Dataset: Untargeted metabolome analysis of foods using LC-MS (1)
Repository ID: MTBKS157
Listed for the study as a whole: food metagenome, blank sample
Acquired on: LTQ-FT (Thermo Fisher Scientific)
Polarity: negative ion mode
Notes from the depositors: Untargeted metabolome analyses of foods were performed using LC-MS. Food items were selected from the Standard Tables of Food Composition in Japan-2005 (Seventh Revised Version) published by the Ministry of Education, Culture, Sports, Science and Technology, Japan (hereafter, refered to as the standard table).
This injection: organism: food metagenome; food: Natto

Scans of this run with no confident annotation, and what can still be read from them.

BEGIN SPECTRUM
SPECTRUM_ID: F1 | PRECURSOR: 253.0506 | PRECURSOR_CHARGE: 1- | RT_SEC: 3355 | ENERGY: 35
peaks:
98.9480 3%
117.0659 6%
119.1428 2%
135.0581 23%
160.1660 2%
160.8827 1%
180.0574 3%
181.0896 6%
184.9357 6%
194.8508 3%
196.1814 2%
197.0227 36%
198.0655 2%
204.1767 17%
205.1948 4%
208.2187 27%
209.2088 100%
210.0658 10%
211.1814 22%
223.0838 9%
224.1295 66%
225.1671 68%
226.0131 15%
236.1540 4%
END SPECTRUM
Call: Tentative composition C15H9O4-. A better scan would help confirm this.

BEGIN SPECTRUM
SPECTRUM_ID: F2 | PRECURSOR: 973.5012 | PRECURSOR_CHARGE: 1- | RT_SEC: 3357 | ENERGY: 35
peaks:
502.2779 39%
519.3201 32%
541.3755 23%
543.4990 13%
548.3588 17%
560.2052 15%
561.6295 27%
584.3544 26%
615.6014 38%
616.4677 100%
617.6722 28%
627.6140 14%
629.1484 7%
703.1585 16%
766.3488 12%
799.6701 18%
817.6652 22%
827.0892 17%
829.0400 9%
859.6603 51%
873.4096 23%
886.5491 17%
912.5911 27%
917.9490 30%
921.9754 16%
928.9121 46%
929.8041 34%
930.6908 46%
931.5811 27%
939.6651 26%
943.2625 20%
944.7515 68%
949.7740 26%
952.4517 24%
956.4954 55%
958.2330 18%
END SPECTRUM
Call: Fragments: 873.4096 C42H65O19-, 541.3755 C30H53O8-, 519.3201 C26H47O10-. Tentative composition C48H77O20-. Some main peaks are unassigned, so the spectrum may be mixed.

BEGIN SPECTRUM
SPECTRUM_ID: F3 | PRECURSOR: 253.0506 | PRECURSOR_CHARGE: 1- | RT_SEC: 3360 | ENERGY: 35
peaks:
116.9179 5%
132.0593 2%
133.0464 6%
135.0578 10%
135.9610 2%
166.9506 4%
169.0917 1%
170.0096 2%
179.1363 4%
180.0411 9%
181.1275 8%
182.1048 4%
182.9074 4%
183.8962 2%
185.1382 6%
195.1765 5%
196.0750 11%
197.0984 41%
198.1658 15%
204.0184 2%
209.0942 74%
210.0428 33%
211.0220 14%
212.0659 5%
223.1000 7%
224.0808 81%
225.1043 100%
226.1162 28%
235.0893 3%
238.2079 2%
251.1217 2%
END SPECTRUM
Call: Tentative composition C15H9O4-. A better scan would help confirm this. Some main peaks are unassigned, so the spectrum may be mixed.

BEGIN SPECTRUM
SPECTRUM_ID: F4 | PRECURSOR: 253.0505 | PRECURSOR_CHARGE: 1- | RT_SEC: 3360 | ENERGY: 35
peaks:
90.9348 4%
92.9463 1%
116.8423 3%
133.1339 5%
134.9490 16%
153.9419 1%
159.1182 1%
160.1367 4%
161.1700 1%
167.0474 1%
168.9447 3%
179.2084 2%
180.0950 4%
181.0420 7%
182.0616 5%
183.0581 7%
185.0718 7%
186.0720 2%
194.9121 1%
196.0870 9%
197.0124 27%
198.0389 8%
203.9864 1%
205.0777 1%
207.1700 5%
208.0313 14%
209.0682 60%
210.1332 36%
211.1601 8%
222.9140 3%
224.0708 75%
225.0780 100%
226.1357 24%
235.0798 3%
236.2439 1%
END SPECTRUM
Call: Tentative composition C15H9O4-. A better scan would help confirm this. Some main peaks are unassigned, so the spectrum may be mixed.

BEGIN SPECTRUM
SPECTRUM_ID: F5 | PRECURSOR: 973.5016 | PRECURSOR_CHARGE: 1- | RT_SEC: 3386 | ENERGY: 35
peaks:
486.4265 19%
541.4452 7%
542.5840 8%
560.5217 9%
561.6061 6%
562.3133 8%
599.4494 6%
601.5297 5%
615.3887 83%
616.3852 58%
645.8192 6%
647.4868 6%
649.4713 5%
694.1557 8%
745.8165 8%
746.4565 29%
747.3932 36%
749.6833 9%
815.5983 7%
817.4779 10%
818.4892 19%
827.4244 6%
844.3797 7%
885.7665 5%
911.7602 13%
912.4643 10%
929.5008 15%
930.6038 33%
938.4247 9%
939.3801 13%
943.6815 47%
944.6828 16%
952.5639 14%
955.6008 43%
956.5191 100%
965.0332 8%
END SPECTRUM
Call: Assigned ions: 747.3932 C40H59O13-, 649.4713 C38H65O8-, 615.3887 C36H55O8-, 599.4494 C34H63O8-. Tentative composition C48H77O20-. Some main peaks are unassigned, so the spectrum may be mixed.

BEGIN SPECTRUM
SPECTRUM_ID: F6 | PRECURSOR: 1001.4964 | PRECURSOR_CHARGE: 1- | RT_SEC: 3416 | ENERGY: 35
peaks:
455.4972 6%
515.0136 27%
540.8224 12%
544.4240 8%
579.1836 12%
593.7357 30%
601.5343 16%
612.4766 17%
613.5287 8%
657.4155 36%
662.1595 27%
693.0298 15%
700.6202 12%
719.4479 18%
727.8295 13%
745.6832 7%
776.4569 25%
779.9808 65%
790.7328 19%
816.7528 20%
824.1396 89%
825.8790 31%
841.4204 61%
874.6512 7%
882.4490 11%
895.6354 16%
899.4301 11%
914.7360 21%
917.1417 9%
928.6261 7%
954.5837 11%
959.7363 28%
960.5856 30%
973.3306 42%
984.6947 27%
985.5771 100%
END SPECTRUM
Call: Peaks explained: 841.4204 C42H65O17-, 719.4479 C33H67O16-, 657.4155 C35H61O11-. Tentative composition C49H77O21-. Some main peaks are unassigned, so the spectrum may be mixed.

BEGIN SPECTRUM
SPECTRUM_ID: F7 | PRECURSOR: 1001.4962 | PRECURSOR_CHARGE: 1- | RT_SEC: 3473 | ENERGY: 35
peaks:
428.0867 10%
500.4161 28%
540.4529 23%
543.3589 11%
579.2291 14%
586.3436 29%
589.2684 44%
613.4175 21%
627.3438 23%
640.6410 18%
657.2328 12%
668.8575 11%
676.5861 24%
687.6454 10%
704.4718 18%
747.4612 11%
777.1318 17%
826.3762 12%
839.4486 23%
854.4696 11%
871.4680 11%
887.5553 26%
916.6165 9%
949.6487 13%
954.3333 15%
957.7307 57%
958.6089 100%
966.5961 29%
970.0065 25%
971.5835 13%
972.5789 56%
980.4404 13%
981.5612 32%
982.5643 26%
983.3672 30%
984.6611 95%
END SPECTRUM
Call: Mass differences fit C6H10O5 to 839.4486. Tentative composition C49H77O21-. Some main peaks are unassigned, so the spectrum may be mixed.

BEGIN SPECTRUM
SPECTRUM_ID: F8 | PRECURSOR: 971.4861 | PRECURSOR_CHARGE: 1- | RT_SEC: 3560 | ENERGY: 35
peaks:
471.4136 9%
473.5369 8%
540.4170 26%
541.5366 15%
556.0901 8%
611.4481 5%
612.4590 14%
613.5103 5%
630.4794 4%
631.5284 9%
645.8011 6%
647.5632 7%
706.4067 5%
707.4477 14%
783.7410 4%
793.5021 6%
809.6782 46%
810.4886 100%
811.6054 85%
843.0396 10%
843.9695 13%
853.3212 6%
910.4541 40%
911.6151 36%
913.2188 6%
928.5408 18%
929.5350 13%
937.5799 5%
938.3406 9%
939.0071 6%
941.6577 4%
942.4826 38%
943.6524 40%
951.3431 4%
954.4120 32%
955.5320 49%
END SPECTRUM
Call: Tentative composition C48H75O20-. Some main peaks are unassigned, so the spectrum may be mixed.

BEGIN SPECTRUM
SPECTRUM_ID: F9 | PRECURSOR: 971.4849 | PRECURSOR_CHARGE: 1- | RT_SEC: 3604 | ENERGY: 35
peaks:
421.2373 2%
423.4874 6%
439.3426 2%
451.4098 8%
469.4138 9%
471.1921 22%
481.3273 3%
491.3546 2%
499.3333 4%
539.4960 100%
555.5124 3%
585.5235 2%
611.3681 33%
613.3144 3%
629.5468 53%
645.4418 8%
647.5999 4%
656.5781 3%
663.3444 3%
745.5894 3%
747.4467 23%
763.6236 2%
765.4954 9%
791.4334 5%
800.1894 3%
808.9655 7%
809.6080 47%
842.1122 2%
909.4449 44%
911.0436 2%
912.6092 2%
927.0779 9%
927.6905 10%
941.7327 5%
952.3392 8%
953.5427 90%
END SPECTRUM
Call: Fragments: 909.4449 C46H69O18-, 611.3681 C29H55O13-. Tentative composition C48H75O20-.

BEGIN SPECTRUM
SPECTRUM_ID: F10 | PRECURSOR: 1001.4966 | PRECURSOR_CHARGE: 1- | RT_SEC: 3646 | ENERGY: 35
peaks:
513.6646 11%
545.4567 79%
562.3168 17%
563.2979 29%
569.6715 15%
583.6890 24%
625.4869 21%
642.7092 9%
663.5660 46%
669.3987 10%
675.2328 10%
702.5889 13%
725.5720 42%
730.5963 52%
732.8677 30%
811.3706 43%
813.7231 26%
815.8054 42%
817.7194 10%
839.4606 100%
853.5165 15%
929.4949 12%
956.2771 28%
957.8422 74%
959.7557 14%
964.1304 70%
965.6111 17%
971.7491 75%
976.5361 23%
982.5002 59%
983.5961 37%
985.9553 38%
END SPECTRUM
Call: Fragment formulas: 811.3706 C40H59O17-, 675.2328 C26H43O20-, 669.3987 C39H57O9-. Tentative composition C49H77O21-. Some main peaks are unassigned, so the spectrum may be mixed.

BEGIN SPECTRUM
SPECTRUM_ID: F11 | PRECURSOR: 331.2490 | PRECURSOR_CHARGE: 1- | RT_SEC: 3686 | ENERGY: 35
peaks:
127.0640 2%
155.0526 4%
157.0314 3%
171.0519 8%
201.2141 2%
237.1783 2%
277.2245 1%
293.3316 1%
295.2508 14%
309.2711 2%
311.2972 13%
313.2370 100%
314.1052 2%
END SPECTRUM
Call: Mass differences fit H2O to 313.2370. Tentative composition C18H35O5-. Estimated probability 0.53.
Structure candidates for C18H36O5 [M-H]-, most likely first: Isophloionolic acid, O=C(O)CCCCCCCC(O)C(O)CCCCCCCCO, p=30%; none of these, p=70%

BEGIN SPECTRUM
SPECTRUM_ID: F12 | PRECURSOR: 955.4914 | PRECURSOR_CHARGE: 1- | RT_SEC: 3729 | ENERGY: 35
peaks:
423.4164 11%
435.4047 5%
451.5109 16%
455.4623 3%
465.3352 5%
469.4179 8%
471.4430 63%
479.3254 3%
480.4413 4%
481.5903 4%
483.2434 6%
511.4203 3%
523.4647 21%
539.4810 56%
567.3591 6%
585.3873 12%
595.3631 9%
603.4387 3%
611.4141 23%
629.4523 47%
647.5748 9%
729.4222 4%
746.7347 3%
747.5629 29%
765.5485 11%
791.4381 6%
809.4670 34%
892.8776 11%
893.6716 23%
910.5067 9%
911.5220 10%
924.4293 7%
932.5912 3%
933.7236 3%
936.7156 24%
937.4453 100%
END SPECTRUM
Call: Peaks explained: 539.4810 C37H63O2-, 471.4430 C29H59O4-. Tentative composition C48H75O19-. Some main peaks are unassigned, so the spectrum may be mixed.

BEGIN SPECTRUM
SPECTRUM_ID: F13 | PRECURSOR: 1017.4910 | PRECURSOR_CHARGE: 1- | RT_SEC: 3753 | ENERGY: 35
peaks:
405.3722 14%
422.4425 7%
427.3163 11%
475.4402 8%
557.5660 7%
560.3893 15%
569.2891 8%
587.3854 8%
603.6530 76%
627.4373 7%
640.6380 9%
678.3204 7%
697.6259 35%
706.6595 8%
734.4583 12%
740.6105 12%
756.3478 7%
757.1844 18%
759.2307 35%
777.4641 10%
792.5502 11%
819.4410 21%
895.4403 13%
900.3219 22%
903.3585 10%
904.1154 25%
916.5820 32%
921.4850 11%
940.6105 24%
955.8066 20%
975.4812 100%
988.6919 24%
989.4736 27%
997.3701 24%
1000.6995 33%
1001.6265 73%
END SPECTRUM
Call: Mass differences fit C2H2O to 975.4812. Fragments: 975.4812 C47H75O21-, 921.4850 C48H73O17-, 895.4403 C45H67O18-, 819.4410 C40H67O17-, 759.2307 C33H43O20-, 405.3722 C27H49O2-. Tentative composition C49H77O22-. Some main peaks are unassigned, so the spectrum may be mixed.

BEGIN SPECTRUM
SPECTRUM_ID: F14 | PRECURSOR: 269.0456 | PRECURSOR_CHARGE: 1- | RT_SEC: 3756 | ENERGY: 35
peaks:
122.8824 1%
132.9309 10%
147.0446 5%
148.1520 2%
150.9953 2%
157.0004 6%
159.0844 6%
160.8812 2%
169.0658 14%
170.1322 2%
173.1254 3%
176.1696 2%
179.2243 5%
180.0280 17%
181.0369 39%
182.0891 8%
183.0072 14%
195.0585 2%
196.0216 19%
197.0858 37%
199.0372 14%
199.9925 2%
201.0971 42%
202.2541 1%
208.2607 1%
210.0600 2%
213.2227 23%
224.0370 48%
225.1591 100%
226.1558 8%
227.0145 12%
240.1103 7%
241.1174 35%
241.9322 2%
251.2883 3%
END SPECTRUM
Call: Tentative composition C15H9O5-. A better scan would help confirm this. Some main peaks are unassigned, so the spectrum may be mixed.

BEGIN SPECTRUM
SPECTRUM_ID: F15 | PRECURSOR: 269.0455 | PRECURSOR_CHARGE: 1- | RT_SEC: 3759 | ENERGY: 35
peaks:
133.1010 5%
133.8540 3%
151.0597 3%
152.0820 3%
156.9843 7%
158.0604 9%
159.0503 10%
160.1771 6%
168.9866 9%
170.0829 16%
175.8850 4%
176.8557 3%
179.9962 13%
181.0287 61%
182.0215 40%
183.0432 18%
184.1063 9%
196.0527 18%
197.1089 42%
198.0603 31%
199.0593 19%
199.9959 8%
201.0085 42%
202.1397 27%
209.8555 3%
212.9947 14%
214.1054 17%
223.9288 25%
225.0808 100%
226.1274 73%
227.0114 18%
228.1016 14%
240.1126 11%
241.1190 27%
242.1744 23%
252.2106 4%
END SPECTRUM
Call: Mass differences fit C3H2O3 to 183.0432. Tentative composition C15H9O5-. A better scan would help confirm this. Some main peaks are unassigned, so the spectrum may be mixed.

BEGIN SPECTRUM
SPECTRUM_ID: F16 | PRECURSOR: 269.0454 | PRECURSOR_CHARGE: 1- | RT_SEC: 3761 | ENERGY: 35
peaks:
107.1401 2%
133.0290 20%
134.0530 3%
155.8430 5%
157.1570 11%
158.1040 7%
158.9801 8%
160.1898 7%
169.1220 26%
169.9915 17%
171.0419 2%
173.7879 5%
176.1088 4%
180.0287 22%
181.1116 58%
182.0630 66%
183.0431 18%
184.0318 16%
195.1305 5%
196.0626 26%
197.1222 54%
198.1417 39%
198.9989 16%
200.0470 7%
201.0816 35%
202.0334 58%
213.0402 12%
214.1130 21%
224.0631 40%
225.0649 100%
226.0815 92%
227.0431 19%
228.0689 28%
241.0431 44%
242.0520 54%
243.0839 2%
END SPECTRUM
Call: Tentative composition C15H9O5-. A better scan would help confirm this. Some main peaks are unassigned, so the spectrum may be mixed.
